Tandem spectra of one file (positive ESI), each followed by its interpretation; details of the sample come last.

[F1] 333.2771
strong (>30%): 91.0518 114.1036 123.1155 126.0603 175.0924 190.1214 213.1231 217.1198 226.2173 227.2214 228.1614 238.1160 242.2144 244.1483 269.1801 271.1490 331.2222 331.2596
Ion formula C20H38NaO2+; adduct and structure open. This ion alone may not settle the call. Some main peaks are unassigned, so the spectrum may be mixed. Retention time: 3.5 min.

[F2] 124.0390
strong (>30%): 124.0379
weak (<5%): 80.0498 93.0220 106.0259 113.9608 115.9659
Losses from the precursor: CO2 to 80.0498. Ion formula C6H6NO2+; adduct and structure open. This scan alone may not settle the call. Retention time: 3.6 min.

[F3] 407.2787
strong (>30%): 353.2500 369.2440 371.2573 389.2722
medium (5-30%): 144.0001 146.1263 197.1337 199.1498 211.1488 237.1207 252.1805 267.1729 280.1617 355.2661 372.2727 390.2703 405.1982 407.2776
Losses from the precursor: 2 H2O to 371.2573. Ion formula probably C24H39O5+. Retention time: 3.8 min.

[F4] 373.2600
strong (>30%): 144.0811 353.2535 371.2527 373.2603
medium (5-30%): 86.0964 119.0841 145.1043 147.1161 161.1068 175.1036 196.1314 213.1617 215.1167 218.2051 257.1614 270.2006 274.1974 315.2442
Ion formula probably C21H33N4O2+. This scan alone may not settle the call. Retention time: 3.8 min.

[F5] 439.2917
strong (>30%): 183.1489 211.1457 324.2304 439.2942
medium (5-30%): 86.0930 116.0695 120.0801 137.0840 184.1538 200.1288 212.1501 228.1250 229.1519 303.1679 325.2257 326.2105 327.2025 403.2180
Low-mass fragments fit 120.0801 C8H10N+. Retention time: 3.4 min.

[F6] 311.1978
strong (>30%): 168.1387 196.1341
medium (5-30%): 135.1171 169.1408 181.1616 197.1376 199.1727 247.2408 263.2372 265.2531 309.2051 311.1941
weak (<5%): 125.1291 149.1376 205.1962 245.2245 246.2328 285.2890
Ion formula probably C16H27N2O4+. Retention time: 3.6 min.

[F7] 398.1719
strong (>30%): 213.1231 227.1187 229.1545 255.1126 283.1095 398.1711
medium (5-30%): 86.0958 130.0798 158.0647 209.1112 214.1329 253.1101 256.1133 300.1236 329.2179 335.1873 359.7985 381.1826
Ion formula probably C21H24N3O5+. (p = 0.59). Retention time: 3.6 min.

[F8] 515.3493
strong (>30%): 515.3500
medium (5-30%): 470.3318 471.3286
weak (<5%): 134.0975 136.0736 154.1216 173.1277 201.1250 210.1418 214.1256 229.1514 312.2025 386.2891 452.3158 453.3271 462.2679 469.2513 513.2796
No confident match or formula. Retention time: 3.8 min.

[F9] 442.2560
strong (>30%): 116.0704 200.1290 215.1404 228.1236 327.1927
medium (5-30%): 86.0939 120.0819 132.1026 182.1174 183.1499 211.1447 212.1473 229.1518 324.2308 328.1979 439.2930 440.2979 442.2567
[M+H]+ of C21H35N3O7; a weak lead is COC(=O)CCC(=O)NC(CC(C)C)C(=O)NC(C(=O)N1CCCC1C(=O)O)C(C)C or something close to it. (p = 0.52). Retention time: 3.4 min.
Candidates for C21H35N3O7 [M+H]+, with the chance of each: COC(=O)CCC(=O)NC(CC(C)C)C(=O)NC(C(=O)N1CCCC1C(=O)O)C(C)C 0.11 | CC(C)CC(NC(=O)CCCC(=O)O)C(=O)NC(C(=O)N1CCCC1C(=O)O)C(C)C (in silico) 0.03 | not listed 0.86

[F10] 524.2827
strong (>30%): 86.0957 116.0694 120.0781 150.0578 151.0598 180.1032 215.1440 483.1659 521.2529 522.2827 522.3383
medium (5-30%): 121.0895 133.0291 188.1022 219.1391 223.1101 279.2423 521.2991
Low-mass fragments fit 86.0957 C5H12N+. Commonly read as 86.0957 (leucine or isoleucine immonium), though other structures fit. Retention time: 3.7 min.

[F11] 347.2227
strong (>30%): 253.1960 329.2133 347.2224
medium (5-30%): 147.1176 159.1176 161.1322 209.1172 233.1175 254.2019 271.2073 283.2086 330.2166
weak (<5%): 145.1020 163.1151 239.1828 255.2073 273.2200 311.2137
Ion formula C21H31O4+; adduct and structure open. This scan alone may not settle the call. Retention time: 3.8 min.

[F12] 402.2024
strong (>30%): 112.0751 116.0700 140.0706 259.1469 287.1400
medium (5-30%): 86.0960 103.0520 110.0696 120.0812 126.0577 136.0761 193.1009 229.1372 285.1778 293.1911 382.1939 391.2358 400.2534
Ion formula probably C21H28N3O5+. (p = 0.59). Retention time: 3.4 min.
Candidates for C21H27N3O5 [M+H]+, with the chance of each: CC(=O)N1CCCC1C(=O)NC(Cc1ccccc1)C(=O)N1CCCC1C(=O)O (in silico) 0.11 | not listed 0.89

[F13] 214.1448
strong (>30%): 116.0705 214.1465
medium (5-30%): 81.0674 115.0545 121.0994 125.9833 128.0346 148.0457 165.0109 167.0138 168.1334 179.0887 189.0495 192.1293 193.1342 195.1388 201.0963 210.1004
Low-mass fragments fit 128.0346 C5H6NO3+, 116.0705 C5H10NO2+. Retention time: 3.7 min.

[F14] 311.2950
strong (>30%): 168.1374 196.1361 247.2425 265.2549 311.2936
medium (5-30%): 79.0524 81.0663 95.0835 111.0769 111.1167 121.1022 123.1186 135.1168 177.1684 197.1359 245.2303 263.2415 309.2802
Ion formula C20H39O2+; adduct and structure open. Some main peaks are unassigned, so the spectrum may be mixed. Retention time: 3.6 min.

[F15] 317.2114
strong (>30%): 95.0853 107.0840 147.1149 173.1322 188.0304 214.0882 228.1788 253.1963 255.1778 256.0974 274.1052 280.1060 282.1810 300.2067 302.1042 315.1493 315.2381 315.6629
Ion formula probably C20H29O3+. Some main peaks are unassigned, so the spectrum may be mixed. Retention time: 3.6 min.

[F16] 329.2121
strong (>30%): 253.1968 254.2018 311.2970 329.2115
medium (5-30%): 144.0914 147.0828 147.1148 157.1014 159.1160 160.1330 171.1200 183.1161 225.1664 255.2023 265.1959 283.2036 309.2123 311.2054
Losses from the precursor: CH2O2 + H2O to 265.1959. Ion formula C21H29O3+; adduct and structure open. Retention time: 3.8 min.

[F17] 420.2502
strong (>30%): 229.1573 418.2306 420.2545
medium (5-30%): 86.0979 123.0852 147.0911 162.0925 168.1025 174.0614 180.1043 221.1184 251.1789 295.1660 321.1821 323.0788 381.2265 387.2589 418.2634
Low-mass fragments fit 168.1025 C9H14NO2+, 147.0911 C9H11N2+. Retention time: 3.6 min.

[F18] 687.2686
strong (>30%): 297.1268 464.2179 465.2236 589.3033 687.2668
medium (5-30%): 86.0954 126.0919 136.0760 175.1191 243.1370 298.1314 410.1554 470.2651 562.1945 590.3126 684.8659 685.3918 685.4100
Low-mass fragments fit 136.0760 C8H10NO+, 126.0919 C7H12NO+. Commonly read as 136.0760 (tyrosine immonium), though other structures fit. Retention time: 3.5 min.

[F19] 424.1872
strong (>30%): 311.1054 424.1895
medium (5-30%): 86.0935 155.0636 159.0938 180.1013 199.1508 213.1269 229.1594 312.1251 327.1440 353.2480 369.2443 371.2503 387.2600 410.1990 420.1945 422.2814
Unassigned. Retention time: 3.6 min.

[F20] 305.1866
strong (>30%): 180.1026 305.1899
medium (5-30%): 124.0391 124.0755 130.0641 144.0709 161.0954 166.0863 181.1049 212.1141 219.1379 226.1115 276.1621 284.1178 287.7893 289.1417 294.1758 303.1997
Low-mass fragments fit 124.0391 C6H6NO2+. Tentative formulas, best first: C17H25N2O3+ 0.18. Retention time: 3.5 min.

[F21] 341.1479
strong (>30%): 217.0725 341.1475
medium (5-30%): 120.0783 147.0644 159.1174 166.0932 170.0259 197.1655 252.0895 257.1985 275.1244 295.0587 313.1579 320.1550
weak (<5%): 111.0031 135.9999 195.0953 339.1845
Ion formula probably C17H22N2NaO4+. Retention time: 3.8 min.

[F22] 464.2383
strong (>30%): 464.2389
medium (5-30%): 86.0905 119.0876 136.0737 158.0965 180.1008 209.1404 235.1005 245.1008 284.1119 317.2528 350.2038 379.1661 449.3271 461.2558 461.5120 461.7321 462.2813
Ion formula C21H35N3NaO7+; adduct and structure open. This ion alone may not settle the call. Retention time: 3.4 min.

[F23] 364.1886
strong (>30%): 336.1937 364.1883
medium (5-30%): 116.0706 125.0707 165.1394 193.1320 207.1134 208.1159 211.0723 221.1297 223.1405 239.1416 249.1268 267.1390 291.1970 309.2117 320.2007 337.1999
Losses from the precursor: CO to 336.1937. Ion formula probably C18H26N3O5+. This scan alone may not settle the call. Retention time: 3.6 min.

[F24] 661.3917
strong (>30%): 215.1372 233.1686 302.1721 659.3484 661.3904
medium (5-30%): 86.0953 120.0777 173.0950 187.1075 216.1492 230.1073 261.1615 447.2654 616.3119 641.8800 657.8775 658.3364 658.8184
Ion formula C33H53N6O8+; adduct and structure open. This scan alone may not settle the call. Retention time: 3.5 min.

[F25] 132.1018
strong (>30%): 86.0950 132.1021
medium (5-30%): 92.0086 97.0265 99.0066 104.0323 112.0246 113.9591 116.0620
Losses from the precursor: CH2O2 to 86.0950. Ion formula probably C6H14NO2+. Retention time: 3.4 min.

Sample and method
Species: Mus musculus
Acquired on: maXis
Strain: C57Bl/6
Antibiotics: none
Treatment: high-fat diet
Material: feces
Health: obese no IgA
Genotype: Iga knockout
Method: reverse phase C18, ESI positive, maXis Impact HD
Time: 6 months
Extract: ethanol-water (9:1)
Study: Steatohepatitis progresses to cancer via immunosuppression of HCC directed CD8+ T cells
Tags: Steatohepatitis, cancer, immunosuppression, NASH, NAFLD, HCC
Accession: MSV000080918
